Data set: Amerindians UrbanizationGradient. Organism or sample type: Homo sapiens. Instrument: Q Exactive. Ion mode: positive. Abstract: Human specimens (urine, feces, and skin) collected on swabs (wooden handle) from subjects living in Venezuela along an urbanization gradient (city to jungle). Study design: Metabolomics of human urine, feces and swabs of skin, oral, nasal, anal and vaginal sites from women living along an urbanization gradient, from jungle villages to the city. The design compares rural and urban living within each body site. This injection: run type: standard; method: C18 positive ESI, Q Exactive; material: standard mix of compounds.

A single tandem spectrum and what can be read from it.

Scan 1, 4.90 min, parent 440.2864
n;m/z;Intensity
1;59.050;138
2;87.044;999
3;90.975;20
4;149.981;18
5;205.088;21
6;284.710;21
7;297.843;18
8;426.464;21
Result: By mass alone: 87.044 C4H7O2+, 59.050 C3H7O+. Tentative formulas, best first: C20H42NO9+ (score 0.16, explains 68%). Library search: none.
